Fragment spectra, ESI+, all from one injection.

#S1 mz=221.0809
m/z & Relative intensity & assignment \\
84.9604 & 56 &  \\
90.9769 & 70 &  \\
103.8797 & 65 &  \\
121.0283 & 243 & C7H5O2+ \\
140.9939 & 63 &  \\
156.9694 & 160 &  \\
176.0702 & 149 &  \\
179.0700 & 999 & C10H11O3+ (loss of C2H2O) \\
193.0860 & 92 & C11H13O3+ (loss of CO) \\
Result: The ion is C12H13O4+. This scan alone may not settle the call. Confidence 0.95. Elutes at 182 s.
Possible structures for C12H14O5 [M+H-H2O]+ (probability): 3-carboxy-4-methyl-5-propylene-2-furanpropanoic acid, CC=Cc1oc(CCC(=O)O)c(C(=O)O)c1C 0.22; 3,4-dimethyl-5-carboxyethyl-2-furanacrylic acid, Cc1c(C=CC(=O)O)oc(CCC(=O)O)c1C 0.04; not listed 0.74

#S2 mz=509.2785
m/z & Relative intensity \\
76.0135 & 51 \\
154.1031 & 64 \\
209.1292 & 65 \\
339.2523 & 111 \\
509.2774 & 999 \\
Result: The ion is C29H43NaO4P+. Another ion of the same compound would help confirm this. Elutes at 455 s.

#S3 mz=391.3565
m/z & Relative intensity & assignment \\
67.0544 & 598 & C5H7+ \\
69.0701 & 70 & C5H9+ \\
81.0700 & 630 & C6H9+ \\
83.0855 & 111 & C6H11+ \\
95.0854 & 602 & C7H11+ \\
97.1012 & 62 & C7H13+ \\
109.1011 & 423 & C8H13+ \\
112.0451 & 68 &  \\
123.1167 & 98 & C9H15+ \\
132.0025 & 66 &  \\
254.2432 & 83 &  \\
279.2294 & 143 &  \\
296.2638 & 78 &  \\
303.7055 & 99 &  \\
391.3569 & 999 & C26H47O2+ (precursor) \\
Result: C26H47O2+; most likely C26H46O2 as [M+H]+. No structure assigned. Class: Fatty Acyls. Confidence 0.85. Elutes at 533 s.

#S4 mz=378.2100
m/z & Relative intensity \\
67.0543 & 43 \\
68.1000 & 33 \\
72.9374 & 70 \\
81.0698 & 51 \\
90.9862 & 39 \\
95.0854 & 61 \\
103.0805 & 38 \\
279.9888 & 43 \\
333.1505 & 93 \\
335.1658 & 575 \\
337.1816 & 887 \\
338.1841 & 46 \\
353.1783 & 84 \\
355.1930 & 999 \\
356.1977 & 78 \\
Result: Small ions: 95.0854 C7H11+, 81.0698 C6H9+. Elutes at 503 s.

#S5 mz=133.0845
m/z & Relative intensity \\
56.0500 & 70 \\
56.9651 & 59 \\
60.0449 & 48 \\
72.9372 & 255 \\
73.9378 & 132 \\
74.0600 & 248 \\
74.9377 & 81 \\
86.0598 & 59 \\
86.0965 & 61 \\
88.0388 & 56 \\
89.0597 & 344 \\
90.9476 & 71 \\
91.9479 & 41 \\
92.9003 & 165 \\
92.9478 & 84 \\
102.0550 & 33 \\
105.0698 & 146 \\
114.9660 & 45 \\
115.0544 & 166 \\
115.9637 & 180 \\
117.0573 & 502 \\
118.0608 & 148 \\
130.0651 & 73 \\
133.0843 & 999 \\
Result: Small ions: 102.0550 C4H8NO2+, 89.0597 C4H9O2+, 88.0388 C3H6NO2+, 86.0598 C4H8NO+, 74.0600 C3H8NO+, 60.0449 C2H6NO+, 56.0500 C3H6N+. Often a marker: 89.0597 (polyethylene glycol unit); isomers are possible. Elutes at 56 s.

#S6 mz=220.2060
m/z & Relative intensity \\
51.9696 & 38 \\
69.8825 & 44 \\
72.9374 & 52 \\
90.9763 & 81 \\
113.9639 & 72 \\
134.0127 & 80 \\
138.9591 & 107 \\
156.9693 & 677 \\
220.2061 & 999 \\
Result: Likely inorganic or metal-containing ion. Confidence 0.80. Elutes at 280 s.

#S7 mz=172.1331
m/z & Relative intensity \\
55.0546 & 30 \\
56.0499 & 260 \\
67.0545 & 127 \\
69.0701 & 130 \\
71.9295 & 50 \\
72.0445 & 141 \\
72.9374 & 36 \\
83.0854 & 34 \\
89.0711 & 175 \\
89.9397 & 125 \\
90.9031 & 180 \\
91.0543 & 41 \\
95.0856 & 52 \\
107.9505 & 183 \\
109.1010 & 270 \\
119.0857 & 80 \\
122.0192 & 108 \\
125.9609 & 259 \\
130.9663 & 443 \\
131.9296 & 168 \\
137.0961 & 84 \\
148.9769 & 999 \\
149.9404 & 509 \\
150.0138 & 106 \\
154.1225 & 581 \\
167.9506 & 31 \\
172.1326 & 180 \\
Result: The ion is C9H18NO2+. Some main peaks are unassigned, so the spectrum may be mixed. Elutes at 158 s.

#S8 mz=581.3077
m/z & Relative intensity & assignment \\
69.0703 & 72 & C5H9+ \\
83.0855 & 93 & C6H11+ \\
95.0855 & 94 & C7H11+ \\
98.9841 & 408 & H4O4P+ \\
109.1011 & 69 & C8H13+ \\
121.1011 & 57 & C9H13+ \\
137.0239 & 56 & C7H5O3+ \\
155.0101 & 999 & C3H8O5P+ \\
231.1532 & 61 &  \\
265.2518 & 69 & C18H33O+ \\
291.8063 & 64 &  \\
339.2885 & 472 & C21H39O3+ \\
340.2918 & 70 &  \\
Result: Tentatively the lipid LPI 18:1 (C27H51O12P, [M+H-H2O]+). Confidence 0.54. Elutes at 373 s.

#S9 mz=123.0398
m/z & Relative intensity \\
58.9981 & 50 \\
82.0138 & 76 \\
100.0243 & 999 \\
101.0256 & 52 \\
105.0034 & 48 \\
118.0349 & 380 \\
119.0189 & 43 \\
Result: Probably not a sample metabolite as such: magnesium adduct ion, MgC4H7N2O+. Confidence 0.89. Elutes at 14 s.

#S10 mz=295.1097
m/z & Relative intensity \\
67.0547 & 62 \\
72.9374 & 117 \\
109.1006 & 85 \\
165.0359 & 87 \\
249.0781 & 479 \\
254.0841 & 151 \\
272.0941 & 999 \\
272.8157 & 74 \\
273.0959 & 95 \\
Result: Probably not a sample metabolite as such: iron adduct ion, FeC13H23N2O2+. Confidence 0.70. Elutes at 326 s.

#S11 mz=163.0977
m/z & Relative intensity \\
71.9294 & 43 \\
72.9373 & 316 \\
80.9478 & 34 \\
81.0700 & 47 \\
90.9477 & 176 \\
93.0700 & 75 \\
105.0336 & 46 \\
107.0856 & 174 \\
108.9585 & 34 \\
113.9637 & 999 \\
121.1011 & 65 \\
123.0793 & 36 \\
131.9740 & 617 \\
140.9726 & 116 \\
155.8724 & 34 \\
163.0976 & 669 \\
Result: Tentative composition C8H11N4+. The call may need more than this one scan. Some main peaks are unassigned, so the spectrum may be mixed. Elutes at 526 s.

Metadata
Organism: Homo sapiens
MS platform: Q Exactive
Method: C18 positive mode Q Exactive
Time: Visit1
Material: blood plasma
Extract: methanol-water (4:1)
Sampling clock time: 5:20
Clinical group: sleep deprivation
Study: ONR Primary - Human-Plasma
Repository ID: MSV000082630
